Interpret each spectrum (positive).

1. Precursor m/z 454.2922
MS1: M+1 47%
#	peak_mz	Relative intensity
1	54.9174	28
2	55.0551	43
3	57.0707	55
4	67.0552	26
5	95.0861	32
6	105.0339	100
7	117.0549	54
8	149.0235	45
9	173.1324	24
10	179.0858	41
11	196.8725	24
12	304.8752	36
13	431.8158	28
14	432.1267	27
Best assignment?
Best ion formula, uncertain: C21H45NO7P+. This scan alone may not settle the call. RT = 13.7 min Energy setting: 55.
Annotated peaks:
- 179.0858 = C14H11+
- 173.1324 = C13H17+
- 149.0235 = C8H5O3+
- 117.0549 = C5H9O3+
- 105.0339 = C7H5O+
- 95.0861 = C7H11+
- 67.0552 = C5H7+
- 57.0707 = C4H9+
- 55.0551 = C4H7+

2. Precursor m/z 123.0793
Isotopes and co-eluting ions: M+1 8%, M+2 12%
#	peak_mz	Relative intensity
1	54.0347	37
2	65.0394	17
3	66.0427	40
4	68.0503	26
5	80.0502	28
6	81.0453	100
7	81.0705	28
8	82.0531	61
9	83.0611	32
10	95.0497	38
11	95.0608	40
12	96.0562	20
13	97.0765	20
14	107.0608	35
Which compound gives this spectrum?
Fragments with one fitting formula: 107.0608 C6H7N2+, 96.0562 C4H6N3+, 95.0608 C5H7N2+, 95.0497 C6H7O+, 83.0611 C4H7N2+, 81.0705 C6H9+, 81.0453 C4H5N2+, 80.0502 C5H6N+. Formula: undetermined. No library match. RT = 13.7 min Energy setting: 55.

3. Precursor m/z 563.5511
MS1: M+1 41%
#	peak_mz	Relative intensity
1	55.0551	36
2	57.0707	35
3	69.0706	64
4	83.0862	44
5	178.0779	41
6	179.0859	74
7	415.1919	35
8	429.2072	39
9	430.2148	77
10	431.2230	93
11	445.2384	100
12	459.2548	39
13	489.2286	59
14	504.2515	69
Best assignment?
The ion is C36H71N2O2+. This scan alone may not settle the call. Much of the strong signal is not assigned to this ion. RT = 13.7 min Energy setting: 55.

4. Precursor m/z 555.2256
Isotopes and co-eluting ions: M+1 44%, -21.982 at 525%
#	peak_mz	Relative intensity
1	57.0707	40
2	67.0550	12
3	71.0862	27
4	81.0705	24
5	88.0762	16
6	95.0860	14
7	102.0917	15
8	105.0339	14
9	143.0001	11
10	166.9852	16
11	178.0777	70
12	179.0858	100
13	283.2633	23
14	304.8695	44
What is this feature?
Likely formula C34H32N2O4 ([M+Na]+, ion C34H32N2NaO4+). This ion alone may not settle the call. RT = 13.7 min Energy setting: 55.
Annotated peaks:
- 179.0858 = C14H11+
- 178.0777 = C14H10+•
- 105.0339 = C7H5O+
- 102.0917 = C5H12NO+
- 95.0860 = C7H11+
- 88.0762 = C4H10NO+
- 81.0705 = C6H9+
- 71.0862 = C5H11+
- 67.0550 = C5H7+
- 57.0707 = C4H9+

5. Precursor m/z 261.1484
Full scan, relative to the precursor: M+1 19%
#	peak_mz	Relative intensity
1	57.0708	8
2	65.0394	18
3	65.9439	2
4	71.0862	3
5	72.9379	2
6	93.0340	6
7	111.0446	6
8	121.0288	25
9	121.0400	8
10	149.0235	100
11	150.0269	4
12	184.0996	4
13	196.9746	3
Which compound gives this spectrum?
[M+H-H2O]+ of C16H22O4; best candidate, uncertain: MEHP, CCCCC(CC)COC(=O)c1ccccc1C(=O)O. Likely class: Benzene and substituted derivatives. RT = 13.7 min Energy setting: 55.
Structure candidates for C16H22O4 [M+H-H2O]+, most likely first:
- MEHP, CCCCC(CC)COC(=O)c1ccccc1C(=O)O: 0.63
- Octyl hydrogen phthalate, CCCCCCCCOC(=O)c1ccccc1C(=O)O: 0.09
- other: 0.28
Annotated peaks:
- 149.0235 = C8H5O3+
- 121.0288 = C7H5O2+
- 111.0446 = C6H7O2+
- 93.0340 = C6H5O+
- 65.0394 = C5H5+
- 57.0708 = C4H9+

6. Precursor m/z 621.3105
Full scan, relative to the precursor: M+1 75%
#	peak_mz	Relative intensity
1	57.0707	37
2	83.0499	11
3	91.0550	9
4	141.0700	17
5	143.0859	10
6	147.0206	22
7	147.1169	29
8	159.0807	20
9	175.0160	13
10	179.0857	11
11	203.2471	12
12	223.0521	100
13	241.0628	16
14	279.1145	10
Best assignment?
Tentatively CC(C)(C)c1ccc(OP2OCC3(CO2)COP(=O)(Oc2ccc(C(C)(C)C)cc2C(C)(C)C)OC3)c(C(C)(C)C)c1 or a related isomer (C33H50O7P2, [M+H]+). RT = 13.7 min Energy setting: 55.
Structure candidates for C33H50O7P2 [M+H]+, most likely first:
- CC(C)(C)c1ccc(OP2OCC3(CO2)COP(=O)(Oc2ccc(C(C)(C)C)cc2C(C)(C)C)OC3)c(C(C)(C)C)c1: 0.18
- CC(C)(C)c1ccc(OP2(=O)OCC3(CO2)COP(=O)(c2ccc(C(C)(C)C)cc2C(C)(C)C)OC3)c(C(C)(C)C)c1 (in silico): 0.03
- other: 0.79
Annotated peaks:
- 241.0628 = C11H14O4P+
- 223.0521 = C11H12O3P+
- 179.0857 = C14H11+
- 175.0160 = C6H8O4P+
- 159.0807 = C11H11O+
- 147.1169 = C11H15+
- 147.0206 = C5H8O3P+
- 143.0859 = C11H11+
- 141.0700 = C11H9+
- 91.0550 = C7H7+
- 83.0499 = C5H7O+
- 57.0707 = C4H9+

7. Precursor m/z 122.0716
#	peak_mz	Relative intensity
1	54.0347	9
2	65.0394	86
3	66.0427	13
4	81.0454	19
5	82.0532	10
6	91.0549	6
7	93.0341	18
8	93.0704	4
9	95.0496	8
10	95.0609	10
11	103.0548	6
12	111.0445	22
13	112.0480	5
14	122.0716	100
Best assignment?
Best ion formula, uncertain: C6H8N3+. RT = 13.7 min Energy setting: 55.
Annotated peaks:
- 122.0716 = C6H8N3+ precursor
- 95.0609 = C5H7N2+
- 81.0454 = C4H5N2+
- 65.0394 = C5H5+
- 54.0347 = C3H4N+

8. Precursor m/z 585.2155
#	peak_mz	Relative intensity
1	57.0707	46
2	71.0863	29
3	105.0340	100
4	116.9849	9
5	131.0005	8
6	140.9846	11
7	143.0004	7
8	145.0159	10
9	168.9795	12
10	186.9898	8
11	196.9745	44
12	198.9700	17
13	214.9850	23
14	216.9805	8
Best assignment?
Likely formula C35H34N2O4 ([M+K]+, ion C35H34KN2O4+). This ion alone may not settle the call. The spectrum may be mixed. RT = 13.7 min Energy setting: 55.
Annotated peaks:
- 145.0159 = C6H6KN2+
- 143.0004 = C6H4KN2+
- 131.0005 = C5H4KN2+
- 116.9849 = C4H2KN2+
- 105.0340 = C7H5O+
- 71.0863 = C5H11+
- 57.0707 = C4H9+

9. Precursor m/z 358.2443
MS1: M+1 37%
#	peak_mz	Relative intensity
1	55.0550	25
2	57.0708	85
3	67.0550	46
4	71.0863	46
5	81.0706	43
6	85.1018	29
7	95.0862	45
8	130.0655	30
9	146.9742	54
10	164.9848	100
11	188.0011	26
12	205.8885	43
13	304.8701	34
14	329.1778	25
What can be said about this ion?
Fragments with one fitting formula: 130.0655 C9H8N+, 95.0862 C7H11+, 85.1018 C6H13+, 81.0706 C6H9+. Formula: undetermined. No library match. RT = 13.7 min Energy setting: 55.

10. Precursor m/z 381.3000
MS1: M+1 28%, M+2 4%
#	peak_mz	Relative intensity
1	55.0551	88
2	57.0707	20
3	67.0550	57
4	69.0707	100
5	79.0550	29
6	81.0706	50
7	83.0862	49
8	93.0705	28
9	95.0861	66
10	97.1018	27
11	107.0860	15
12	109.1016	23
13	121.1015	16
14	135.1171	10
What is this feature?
Best ion formula, uncertain: C23H41O4+. RT = 13.7 min Energy setting: 55.
Annotated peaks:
- 135.1171 = C10H15+
- 121.1015 = C9H13+
- 109.1016 = C8H13+
- 107.0860 = C8H11+
- 97.1018 = C7H13+
- 95.0861 = C7H11+
- 93.0705 = C7H9+
- 83.0862 = C6H11+
- 81.0706 = C6H9+
- 79.0550 = C6H7+
- 69.0707 = C5H9+
- 67.0550 = C5H7+
- 57.0707 = C4H9+
- 55.0551 = C4H7+

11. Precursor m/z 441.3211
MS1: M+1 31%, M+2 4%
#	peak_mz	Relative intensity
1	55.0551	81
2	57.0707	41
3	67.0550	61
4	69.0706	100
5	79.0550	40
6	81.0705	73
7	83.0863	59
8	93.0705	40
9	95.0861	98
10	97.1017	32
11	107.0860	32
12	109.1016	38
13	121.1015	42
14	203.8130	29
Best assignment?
Likely formula C25H44O6 ([M+H]+, ion C25H45O6+). RT = 13.7 min Energy setting: 55.
Annotated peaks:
- 121.1015 = C9H13+
- 109.1016 = C8H13+
- 107.0860 = C8H11+
- 97.1017 = C7H13+
- 95.0861 = C7H11+
- 93.0705 = C7H9+
- 83.0863 = C6H11+
- 81.0705 = C6H9+
- 79.0550 = C6H7+
- 69.0706 = C5H9+
- 67.0550 = C5H7+
- 57.0707 = C4H9+
- 55.0551 = C4H7+

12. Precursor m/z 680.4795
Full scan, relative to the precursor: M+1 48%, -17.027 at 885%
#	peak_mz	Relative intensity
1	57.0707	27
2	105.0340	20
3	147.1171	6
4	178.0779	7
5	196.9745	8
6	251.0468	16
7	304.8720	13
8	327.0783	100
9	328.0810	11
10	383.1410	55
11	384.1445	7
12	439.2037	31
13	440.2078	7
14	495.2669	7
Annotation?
Likely formula C42H63O4P ([M+NH4]+, ion C42H67NO4P+). Likely class: Organic phosphoric acids and derivatives. RT = 13.8 min Energy setting: 55.
Structure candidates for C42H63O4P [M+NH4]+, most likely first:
- Tris(2,4-di-tert-butylphenyl)phosphate, CC(C)(C)c1ccc(OP(=O)(Oc2ccc(C(C)(C)C)cc2C(C)(C)C)Oc2ccc(C(C)(C)C)cc2C(C)(C)C)c(C(C)(C)C)c1: 0.24
- tris[2-(2,4,4-trimethylpentan-2-yl)phenyl] phosphate, CC(C)(C)CC(C)(C)c1ccccc1OP(=O)(Oc1ccccc1C(C)(C)CC(C)(C)C)Oc1ccccc1C(C)(C)CC(C)(C)C: 0.04
- tris[4-(2,4,4-trimethylpentan-2-yl)phenyl] phosphate, CC(C)(C)CC(C)(C)c1ccc(OP(=O)(Oc2ccc(C(C)(C)CC(C)(C)C)cc2)Oc2ccc(C(C)(C)CC(C)(C)C)cc2)cc1: 0.03
- other: 0.69
Annotated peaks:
- 495.2669 = C30H40O4P+
- 439.2037 = C26H32O4P+
- 383.1410 = C22H24O4P+
- 327.0783 = C18H16O4P+
- 251.0468 = C12H12O4P+
- 147.1171 = C11H15+
- 105.0340 = C7H5O+
- 57.0707 = C4H9+

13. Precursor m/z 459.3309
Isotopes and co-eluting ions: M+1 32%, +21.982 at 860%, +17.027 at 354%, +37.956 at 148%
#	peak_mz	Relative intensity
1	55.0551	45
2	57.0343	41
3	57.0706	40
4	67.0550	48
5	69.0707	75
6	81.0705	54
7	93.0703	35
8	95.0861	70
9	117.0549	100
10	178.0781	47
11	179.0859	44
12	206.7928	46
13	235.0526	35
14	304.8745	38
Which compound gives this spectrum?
Fragments with one fitting formula: 117.0549 C5H9O3+, 95.0861 C7H11+, 93.0703 C7H9+, 81.0705 C6H9+. Formula: undetermined. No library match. RT = 13.8 min Energy setting: 55.

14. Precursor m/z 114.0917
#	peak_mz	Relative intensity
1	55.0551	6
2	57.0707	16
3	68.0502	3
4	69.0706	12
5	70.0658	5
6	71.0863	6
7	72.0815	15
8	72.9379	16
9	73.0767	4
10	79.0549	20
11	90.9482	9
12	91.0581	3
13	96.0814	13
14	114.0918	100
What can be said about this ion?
Likely formula C6H11NO ([M+H]+, ion C6H12NO+). The spectrum may be mixed. RT = 13.8 min Energy setting: 55.
Structure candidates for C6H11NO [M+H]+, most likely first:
- Caprolactam, OC1=NCCCCC1: 0.17
- 3-iminohexan-2-one, CCCC(=N)C(C)=O: 0.06
- other: 0.77
Annotated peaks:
- 114.0918 = C6H12NO+ precursor
- 96.0814 = C6H10N+
- 79.0549 = C6H7+
- 72.0815 = C4H10N+
- 71.0863 = C5H11+
- 70.0658 = C4H8N+
- 69.0706 = C5H9+
- 68.0502 = C4H6N+
- 57.0707 = C4H9+
- 55.0551 = C4H7+

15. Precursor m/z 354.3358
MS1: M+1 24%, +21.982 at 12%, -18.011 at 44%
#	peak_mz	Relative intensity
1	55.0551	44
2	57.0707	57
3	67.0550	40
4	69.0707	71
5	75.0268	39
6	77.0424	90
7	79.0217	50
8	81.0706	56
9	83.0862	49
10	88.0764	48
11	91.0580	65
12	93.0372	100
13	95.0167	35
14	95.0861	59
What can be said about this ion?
The ion is C22H44NO2+. This scan alone may not settle the call. Much of the strong signal is not assigned to this ion. RT = 13.8 min Energy setting: 55.

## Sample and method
Species: Bacteroides thetaiotaomicron
MS platform: Thermo Q-Exactive HF
Preparation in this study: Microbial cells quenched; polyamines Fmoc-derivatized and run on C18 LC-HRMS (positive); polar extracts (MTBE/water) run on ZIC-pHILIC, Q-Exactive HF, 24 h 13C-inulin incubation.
Time: 24 h
Material: microbial cells
Strain: ATCC 29148
Method: Fmoc-derivatization-LC-HRMS
Treatment: 13C-labelled inulin tracer
Title: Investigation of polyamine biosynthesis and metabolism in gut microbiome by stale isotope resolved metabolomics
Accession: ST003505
